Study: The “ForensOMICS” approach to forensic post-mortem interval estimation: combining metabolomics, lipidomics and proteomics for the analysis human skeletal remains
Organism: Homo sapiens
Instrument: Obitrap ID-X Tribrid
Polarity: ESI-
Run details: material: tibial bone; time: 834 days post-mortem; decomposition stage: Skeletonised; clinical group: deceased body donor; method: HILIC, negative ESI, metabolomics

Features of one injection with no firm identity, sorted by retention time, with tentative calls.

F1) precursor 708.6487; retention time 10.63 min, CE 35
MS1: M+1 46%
662.6482 100 C43H84NO3-
392.3909 21 C26H50NO-
174.9561 7
164.9273 6
632.6370 5 C42H82NO2-
458.1672 5
530.6696 5
408.3840 5 C26H50NO2-
552.9597 4
96.9641 4
362.0896 4
470.9581 4
330.0126 4
180.2327 4
96.0463 4
Assignment: Best ion formula, uncertain: C44H86NO5-. (p = 0.65)

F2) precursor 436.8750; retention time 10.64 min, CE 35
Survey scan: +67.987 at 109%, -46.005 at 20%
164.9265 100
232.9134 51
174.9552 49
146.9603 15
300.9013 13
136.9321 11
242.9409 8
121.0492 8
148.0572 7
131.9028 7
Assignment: Reads as inorganic or metal-containing ion. (p = 0.80)

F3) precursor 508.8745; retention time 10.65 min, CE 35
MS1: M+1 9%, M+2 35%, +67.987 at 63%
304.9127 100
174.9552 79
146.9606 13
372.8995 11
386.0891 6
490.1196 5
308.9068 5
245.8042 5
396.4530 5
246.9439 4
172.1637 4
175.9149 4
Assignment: Reads as inorganic or metal-containing ion. (p = 0.80)

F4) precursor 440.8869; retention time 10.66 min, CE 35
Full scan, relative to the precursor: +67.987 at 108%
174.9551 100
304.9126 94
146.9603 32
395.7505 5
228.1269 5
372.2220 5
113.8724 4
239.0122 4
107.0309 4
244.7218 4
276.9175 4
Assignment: Reads as inorganic or metal-containing ion. This scan alone may not settle the call. (p = 0.78)

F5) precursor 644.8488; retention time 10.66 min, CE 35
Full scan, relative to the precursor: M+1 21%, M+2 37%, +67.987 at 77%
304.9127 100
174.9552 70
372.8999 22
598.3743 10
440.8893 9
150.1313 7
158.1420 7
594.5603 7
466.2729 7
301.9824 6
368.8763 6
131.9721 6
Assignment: Reads as inorganic or metal-containing ion. (p = 0.80)

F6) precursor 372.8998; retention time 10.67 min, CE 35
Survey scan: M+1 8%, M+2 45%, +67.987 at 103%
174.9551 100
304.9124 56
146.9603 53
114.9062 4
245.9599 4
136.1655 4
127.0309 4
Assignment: Reads as inorganic or metal-containing ion. (p = 0.80)

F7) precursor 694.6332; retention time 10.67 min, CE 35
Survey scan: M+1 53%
618.6171 100 C41H80NO2-
648.6263 36 C42H82NO3-
648.5282 29
104.9387 13
630.5229 12
143.8280 11
251.2179 11
137.0775 10
460.6774 10
Assignment: Ion formula C43H84NO5-; adduct and structure open. Class: Sphingolipids. This scan alone may not settle the call. (p = 0.97)

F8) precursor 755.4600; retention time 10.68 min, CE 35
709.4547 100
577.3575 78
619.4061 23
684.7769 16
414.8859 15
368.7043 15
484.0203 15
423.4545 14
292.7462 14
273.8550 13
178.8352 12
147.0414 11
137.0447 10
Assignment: Mass differences fit CH2O2 to 709.4547. Candidate ion formulas, none certain: C40H67O13- 0.58. If C40H67O13-: fragments: 709.4547 C39H65O11-, 619.4061 C32H59O11-, 577.3575 C29H53O11-, 423.4545 C29H59O-, 137.0447 C4H9O5-. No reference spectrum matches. The spectrum may be mixed.

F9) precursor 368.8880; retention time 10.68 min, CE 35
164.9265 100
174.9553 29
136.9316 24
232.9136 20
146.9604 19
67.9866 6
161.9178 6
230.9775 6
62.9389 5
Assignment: Reads as inorganic or metal-containing ion. (p = 0.80) The spectrum may be mixed.

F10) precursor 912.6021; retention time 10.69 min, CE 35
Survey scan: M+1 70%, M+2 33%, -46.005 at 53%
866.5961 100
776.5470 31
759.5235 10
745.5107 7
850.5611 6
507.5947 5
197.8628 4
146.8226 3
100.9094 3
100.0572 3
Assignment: Best ion formula, uncertain: C49H87NO12P-. This ion alone may not settle the call.

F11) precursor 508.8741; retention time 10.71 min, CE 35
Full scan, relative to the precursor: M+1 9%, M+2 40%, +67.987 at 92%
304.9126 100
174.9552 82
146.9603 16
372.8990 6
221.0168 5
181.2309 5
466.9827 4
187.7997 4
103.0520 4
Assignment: Reads as inorganic or metal-containing ion. (p = 0.80)

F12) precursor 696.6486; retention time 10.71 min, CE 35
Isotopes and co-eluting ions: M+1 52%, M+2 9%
650.6428 100 C42H84NO3-
392.3877 21 C26H50NO-
323.2280 11
620.6274 11 C41H82NO2-
359.3382 10
498.4731 10
581.9401 10
571.6852 10
207.0428 10
87.0149 9
644.7167 9
81.0581 9
Assignment: Best ion formula, uncertain: C43H86NO5-. Class: Sphingolipids. (p = 0.79)

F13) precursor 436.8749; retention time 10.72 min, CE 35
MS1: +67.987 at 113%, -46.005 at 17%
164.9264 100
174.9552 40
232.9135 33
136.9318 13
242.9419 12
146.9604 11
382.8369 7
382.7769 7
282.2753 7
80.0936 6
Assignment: Reads as inorganic or metal-containing ion. (p = 0.80)

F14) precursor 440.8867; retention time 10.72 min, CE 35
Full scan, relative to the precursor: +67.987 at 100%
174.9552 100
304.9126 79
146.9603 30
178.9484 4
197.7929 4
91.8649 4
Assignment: Reads as inorganic or metal-containing ion. This scan alone may not settle the call. (p = 0.78)

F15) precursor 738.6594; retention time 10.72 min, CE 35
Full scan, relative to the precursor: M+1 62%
692.6534 100 C44H86NO4-
487.7339 10
452.4110 9 C28H54NO3-
566.6788 9
606.7462 8
193.0358 8
341.9913 8
447.8280 8
251.0502 7
298.2963 7
106.9823 5
92.0451 4
100.8718 4
98.9324 4
83.8944 3
Assignment: Best ion formula, uncertain: C45H88NO6-. Class: Sphingolipids. (p = 0.74)

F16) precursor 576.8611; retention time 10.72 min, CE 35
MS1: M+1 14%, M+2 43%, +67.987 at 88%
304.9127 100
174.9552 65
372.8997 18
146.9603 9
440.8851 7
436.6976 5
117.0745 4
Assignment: Reads as inorganic or metal-containing ion. (p = 0.80)
